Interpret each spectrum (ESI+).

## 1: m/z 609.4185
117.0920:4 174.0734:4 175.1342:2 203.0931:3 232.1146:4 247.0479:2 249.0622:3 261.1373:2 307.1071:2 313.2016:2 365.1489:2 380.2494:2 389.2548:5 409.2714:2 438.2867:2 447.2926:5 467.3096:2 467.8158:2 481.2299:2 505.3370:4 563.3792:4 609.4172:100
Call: Losses from the precursor: C2H6O to 563.3792. Formula: undetermined. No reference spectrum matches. Retention 628 s.

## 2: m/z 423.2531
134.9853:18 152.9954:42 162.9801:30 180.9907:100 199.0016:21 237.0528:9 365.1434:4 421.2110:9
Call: Tentatively dibutyl 2-dibutoxyphosphorylbutanedioate, CCCCOC(=O)CC(C(=O)OCCCC)P(=O)(OCCCC)OCCCC (C20H39O7P, [M+H]+). A better scan would help confirm this. (p = 0.55). Retention 664 s.
Peak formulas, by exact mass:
  237.0528 C8H14O6P+
  180.9907 C4H6O6P+
  162.9801 C4H4O5P+
  152.9954 C3H6O5P+
  134.9853 C3H4O4P+
Candidates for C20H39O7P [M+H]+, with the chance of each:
  dibutyl 2-dibutoxyphosphorylbutanedioate, CCCCOC(=O)CC(C(=O)OCCCC)P(=O)(OCCCC)OCCCC 55%
  none of these 45%

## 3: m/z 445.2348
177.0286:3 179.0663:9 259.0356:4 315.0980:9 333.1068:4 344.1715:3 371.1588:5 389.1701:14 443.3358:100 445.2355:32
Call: Tentative composition C20H39NaO7P+. Much of the strong signal is not assigned to this ion. Retention 647 s.

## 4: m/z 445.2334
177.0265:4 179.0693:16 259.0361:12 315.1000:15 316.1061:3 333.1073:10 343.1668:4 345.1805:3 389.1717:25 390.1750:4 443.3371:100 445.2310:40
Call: Tentative composition C20H39NaO7P+. Retention 705 s.

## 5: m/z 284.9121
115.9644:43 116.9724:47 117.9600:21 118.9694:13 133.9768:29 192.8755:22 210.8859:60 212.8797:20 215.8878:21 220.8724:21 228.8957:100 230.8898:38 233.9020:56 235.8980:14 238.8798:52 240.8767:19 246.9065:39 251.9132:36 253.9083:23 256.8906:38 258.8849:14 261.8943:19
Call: Reads as inorganic or metal-containing ion. (p = 0.80). Retention 649 s.

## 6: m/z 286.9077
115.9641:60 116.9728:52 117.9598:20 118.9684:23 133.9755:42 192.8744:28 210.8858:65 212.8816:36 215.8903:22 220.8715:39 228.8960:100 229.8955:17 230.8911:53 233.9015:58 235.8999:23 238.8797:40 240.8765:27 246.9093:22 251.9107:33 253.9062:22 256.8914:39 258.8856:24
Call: Reads as inorganic or metal-containing ion. (p = 0.80). Retention 668 s.

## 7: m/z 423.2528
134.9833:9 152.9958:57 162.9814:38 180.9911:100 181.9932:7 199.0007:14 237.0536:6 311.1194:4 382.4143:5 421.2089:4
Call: Tentatively dibutyl 2-dibutoxyphosphorylbutanedioate, CCCCOC(=O)CC(C(=O)OCCCC)P(=O)(OCCCC)OCCCC (C20H39O7P, [M+H]+). A better scan would help confirm this. (p = 0.57). Retention 638 s.
Peak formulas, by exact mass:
  237.0536 C8H14O6P+
  180.9911 C4H6O6P+
  152.9958 C3H6O5P+
  134.9833 C3H4O4P+
Candidates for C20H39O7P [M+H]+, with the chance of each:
  dibutyl 2-dibutoxyphosphorylbutanedioate, CCCCOC(=O)CC(C(=O)OCCCC)P(=O)(OCCCC)OCCCC 57%
  none of these 43%

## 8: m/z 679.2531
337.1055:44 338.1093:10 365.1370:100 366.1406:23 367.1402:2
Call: Ranked ion formulas (unconfirmed): C40H39O10+, score 0.14. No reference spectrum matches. Retention 721 s.

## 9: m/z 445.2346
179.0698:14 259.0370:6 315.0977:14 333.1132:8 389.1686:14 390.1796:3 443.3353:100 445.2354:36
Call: Tentative composition C20H39NaO7P+. Retention 672 s.

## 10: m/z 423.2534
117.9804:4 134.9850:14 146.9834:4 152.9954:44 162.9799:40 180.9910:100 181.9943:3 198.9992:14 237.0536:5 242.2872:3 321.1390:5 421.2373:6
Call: Tentatively dibutyl 2-dibutoxyphosphorylbutanedioate, CCCCOC(=O)CC(C(=O)OCCCC)P(=O)(OCCCC)OCCCC (C20H39O7P, [M+H]+). A better scan would help confirm this. (p = 0.55). Retention 646 s.
Peak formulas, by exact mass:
  237.0536 C8H14O6P+
  198.9992 C4H8O7P+
  180.9910 C4H6O6P+
  162.9799 C4H4O5P+
  152.9954 C3H6O5P+
  146.9834 C4H4O4P+
  134.9850 C3H4O4P+
Candidates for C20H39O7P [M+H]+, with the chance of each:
  dibutyl 2-dibutoxyphosphorylbutanedioate, CCCCOC(=O)CC(C(=O)OCCCC)P(=O)(OCCCC)OCCCC 55%
  none of these 45%

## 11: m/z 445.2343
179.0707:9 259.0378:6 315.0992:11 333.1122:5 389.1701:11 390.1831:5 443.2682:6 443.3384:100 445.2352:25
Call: Tentative composition C20H39NaO7P+. Much of the strong signal is not assigned to this ion. Retention 642 s.

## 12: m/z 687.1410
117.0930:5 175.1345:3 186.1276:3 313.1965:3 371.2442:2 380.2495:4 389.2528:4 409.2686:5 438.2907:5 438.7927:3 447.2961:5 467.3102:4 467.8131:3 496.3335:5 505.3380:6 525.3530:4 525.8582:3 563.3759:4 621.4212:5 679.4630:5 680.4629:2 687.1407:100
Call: Low-mass fragments fit 117.0930 C6H13O2+. Formula: undetermined. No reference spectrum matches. Retention 687 s.

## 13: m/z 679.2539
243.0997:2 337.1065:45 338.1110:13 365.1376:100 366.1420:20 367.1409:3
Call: Ranked ion formulas (unconfirmed): C40H39O10+, score 0.17. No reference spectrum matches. Retention 659 s.

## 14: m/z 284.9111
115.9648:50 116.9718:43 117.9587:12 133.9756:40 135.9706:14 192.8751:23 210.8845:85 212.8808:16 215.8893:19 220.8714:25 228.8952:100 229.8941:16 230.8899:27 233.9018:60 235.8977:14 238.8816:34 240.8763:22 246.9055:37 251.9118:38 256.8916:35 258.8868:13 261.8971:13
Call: Reads as inorganic or metal-containing ion. (p = 0.80). Retention 696 s.

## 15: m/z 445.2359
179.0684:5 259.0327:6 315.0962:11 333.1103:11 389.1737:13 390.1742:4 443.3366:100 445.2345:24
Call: Tentative composition C20H39NaO7P+. A better scan would help confirm this. Much of the strong signal is not assigned to this ion. Retention 640 s.

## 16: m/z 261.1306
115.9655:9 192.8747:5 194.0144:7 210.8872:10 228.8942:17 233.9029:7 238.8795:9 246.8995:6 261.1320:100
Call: Reads as inorganic or metal-containing ion. A better scan would help confirm this. (p = 0.78). Retention 722 s.

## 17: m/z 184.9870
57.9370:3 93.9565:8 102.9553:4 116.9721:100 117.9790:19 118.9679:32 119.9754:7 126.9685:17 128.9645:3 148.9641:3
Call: Reads as inorganic or metal-containing ion. (p = 0.80). Retention 697 s.

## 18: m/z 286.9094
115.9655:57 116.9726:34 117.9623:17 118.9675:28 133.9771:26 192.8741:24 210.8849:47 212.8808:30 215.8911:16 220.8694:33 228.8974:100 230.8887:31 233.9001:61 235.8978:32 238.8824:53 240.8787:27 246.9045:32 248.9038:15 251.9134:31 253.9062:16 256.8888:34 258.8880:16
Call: Reads as inorganic or metal-containing ion. (p = 0.80). Retention 679 s.

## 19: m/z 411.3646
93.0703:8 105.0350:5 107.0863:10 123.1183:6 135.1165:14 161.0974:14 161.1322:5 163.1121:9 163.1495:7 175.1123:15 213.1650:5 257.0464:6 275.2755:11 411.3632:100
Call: Tentative composition C29H47O+. (p = 0.60). Retention 635 s.
Peak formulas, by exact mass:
  411.3632 C29H47O+ precursor
  275.2755 C20H35+
  213.1650 C16H21+
  175.1123 C12H15O+
  163.1495 C12H19+
  163.1121 C11H15O+
  161.1322 C12H17+
  161.0974 C11H13O+
  135.1165 C10H15+
  123.1183 C9H15+
  107.0863 C8H11+
  105.0350 C7H5O+
  93.0703 C7H9+
Candidates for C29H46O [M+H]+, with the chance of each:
  CCC(C=CC(C)C1CCC2C3CC=C4CC(=O)CCC4(C)C3CCC12C)C(C)C 20%
  CCC(CCC(C)C1CCC2C3CC=C4CC(=O)C=CC4(C)C3CCC12C)C(C)C 11%
  CC=C(CCC(C)C1CCC2C3CC=C4CC(=O)CCC4(C)C3CCC12C)C(C)C 8%
  none of these 61%

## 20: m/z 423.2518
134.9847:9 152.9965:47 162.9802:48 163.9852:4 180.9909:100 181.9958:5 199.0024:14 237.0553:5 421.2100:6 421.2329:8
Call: Tentatively dibutyl 2-dibutoxyphosphorylbutanedioate, CCCCOC(=O)CC(C(=O)OCCCC)P(=O)(OCCCC)OCCCC (C20H39O7P, [M+H]+). A better scan would help confirm this. (p = 0.58). Retention 648 s.
Peak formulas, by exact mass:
  237.0553 C8H14O6P+
  180.9909 C4H6O6P+
  162.9802 C4H4O5P+
  152.9965 C3H6O5P+
  134.9847 C3H4O4P+
Candidates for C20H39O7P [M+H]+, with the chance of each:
  dibutyl 2-dibutoxyphosphorylbutanedioate, CCCCOC(=O)CC(C(=O)OCCCC)P(=O)(OCCCC)OCCCC 58%
  none of these 42%

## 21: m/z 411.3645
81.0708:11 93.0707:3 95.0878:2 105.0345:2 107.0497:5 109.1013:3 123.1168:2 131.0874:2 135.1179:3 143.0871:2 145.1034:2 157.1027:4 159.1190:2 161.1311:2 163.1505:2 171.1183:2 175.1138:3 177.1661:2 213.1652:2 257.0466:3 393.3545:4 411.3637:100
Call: Composition C29H47O+; not identified further. A better scan would help confirm this. (p = 0.96). Retention 641 s.
Peak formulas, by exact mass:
  411.3637 C29H47O+ precursor
  393.3545 C29H45+ (loss of H2O)
  213.1652 C16H21+
  177.1661 C13H21+
  175.1138 C12H15O+
  171.1183 C13H15+
  161.1311 C12H17+
  159.1190 C12H15+
  157.1027 C12H13+
  143.0871 C11H11+
  135.1179 C10H15+
  131.0874 C10H11+
  123.1168 C9H15+
  109.1013 C8H13+
  107.0497 C7H7O+
  105.0345 C7H5O+
  93.0707 C7H9+
  81.0708 C6H9+

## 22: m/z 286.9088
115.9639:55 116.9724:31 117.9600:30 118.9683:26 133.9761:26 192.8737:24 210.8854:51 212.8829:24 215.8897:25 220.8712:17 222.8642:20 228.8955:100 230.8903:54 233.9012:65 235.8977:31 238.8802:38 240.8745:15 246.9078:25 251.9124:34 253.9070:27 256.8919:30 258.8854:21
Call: Reads as inorganic or metal-containing ion. (p = 0.80). Retention 653 s.

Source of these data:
Organism listed for the study: Homo sapiens
Mass spectrometer: maXis
Preparation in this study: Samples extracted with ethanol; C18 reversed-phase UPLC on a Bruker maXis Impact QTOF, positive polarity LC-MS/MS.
Sample metadata: method: C18 RP-UPLC maXis Impact positive mode
Keywords: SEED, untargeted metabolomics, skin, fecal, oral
